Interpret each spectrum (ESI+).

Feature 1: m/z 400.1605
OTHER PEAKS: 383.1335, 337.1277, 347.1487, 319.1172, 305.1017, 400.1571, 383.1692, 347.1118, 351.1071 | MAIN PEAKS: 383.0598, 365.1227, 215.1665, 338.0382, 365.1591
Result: Best ion formula, uncertain: C18H26NO9+. Observed at 294 s.

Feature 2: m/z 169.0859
OTHER PEAKS: 169.0856 [C9H13O3+ (precursor)], 95.0488 [C6H7O+ (C3H6O2 lost)], 67.0540 [C5H7+ (C4H6O3 lost)], 91.0540 [C7H7+ (C2H6O3 lost)], 55.0177 [C3H3O+ (C6H10O2 lost)], 57.0333 [C3H5O+ (C6H8O2 lost)], 83.0488 [C5H7O+ (C4H6O2 lost)], 79.0539 [C6H7+ (C3H6O3 lost)], 99.0801 [C6H11O+ (C3H2O2 lost)] | MAIN PEAKS: 141.0907 [C8H13O2+ (CO lost)], 95.0852 [C7H11+ (C2H2O3 lost)], 81.0696 [C6H9+ (C3H4O3 lost)], 123.0801 [C8H11O+ (CH2O2 lost)], 109.0646 [C7H9O+ (C2H4O2 lost)]
Result: Composition C9H13O3+; not identified further. This scan alone may not settle the call. Observed at 308 s.

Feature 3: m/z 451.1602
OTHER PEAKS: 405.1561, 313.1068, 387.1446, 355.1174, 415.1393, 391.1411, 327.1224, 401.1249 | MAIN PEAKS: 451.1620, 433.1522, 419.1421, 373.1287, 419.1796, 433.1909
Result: Not annotated. Observed at 300 s.

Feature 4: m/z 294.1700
MAIN PEAKS: 294.1698 [C16H24NO4+ (precursor)], 196.0424, 138.0911 [C8H12NO+ (C8H12O3 lost)], 95.0852 [C7H11+ (C9H13NO4 lost)], 197.0501, 276.1229, 80.0492 [C5H6N+], 119.0158, 202.1223 [C13H16NO+ (C3H8O3 lost)], 86.9896, 234.1486 [C14H20NO2+ (C2H4O2 lost)], 262.1073, 234.1121 [C13H16NO3+ (C3H8O lost)], 262.1436 [C15H20NO3+ (CH4O lost)]
Result: Best ion formula, uncertain: C16H24NO4+. Observed at 296 s.

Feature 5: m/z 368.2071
OTHER PEAKS: 95.0852 [C7H11+], 102.0547 [C4H8NO2+], 351.1436, 94.0648 [C6H8N+], 333.1330, 155.1063 [C9H15O2+], 248.1641 [C15H22NO2+ (C4H8O4 lost)], 216.1379 [C14H18NO+ (C5H12O5 lost)], 336.1441, 318.1336, 350.1602, 305.1382 [C17H21O5+ (C2H9NO lost)] | MAIN PEAKS: 368.2065 [C19H30NO6+ (precursor)], 308.1854 [C17H26NO4+ (C2H4O2 lost)]
Result: C19H30NO6+; most likely C19H29NO6 as [M+H]+. No structure assigned. Observed at 302 s.

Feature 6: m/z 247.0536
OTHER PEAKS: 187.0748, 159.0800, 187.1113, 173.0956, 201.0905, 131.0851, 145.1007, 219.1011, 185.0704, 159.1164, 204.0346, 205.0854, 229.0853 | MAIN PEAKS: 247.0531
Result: Fragments with one fitting formula: 131.0851 C10H11+. Observed at 294 s.

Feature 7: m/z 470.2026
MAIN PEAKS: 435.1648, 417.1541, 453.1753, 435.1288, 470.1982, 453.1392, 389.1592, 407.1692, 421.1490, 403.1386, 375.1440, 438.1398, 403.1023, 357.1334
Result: Precursor loses NH3 to 453.1753, H2O + NH3 to 435.1648. Observed at 299 s.

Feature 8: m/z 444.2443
OTHER PEAKS: 444.2415 [C18H38NO11+ (precursor)], 161.0807 [C7H13O4+], 409.1493, 427.1586, 391.1389 | MAIN PEAKS: 117.0543 [C5H9O3+]
Result: Tentatively COC(=O)COCCOCCOCCOCCOCCOCCOCC(=O)OC or a related isomer (C18H34O11, [M+NH4]+). Observed at 299 s.
Candidates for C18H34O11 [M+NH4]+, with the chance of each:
COC(=O)COCCOCCOCCOCCOCCOCCOCC(=O)OC: 0.34
O=C(O)CCOCCOCCOCCOCCOCCOCCOCCC(=O)O: 0.04
something else: 0.62

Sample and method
Instrument: Orbitrap Fusion Lumos
Study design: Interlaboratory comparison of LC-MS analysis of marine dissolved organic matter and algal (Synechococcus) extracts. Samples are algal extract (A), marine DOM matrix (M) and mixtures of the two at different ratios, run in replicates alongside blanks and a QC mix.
Sample: material: algal extract mixed with marine dissolved organic matter; method: positive mode, MS2, Orbitrap Fusion Lumos
Title: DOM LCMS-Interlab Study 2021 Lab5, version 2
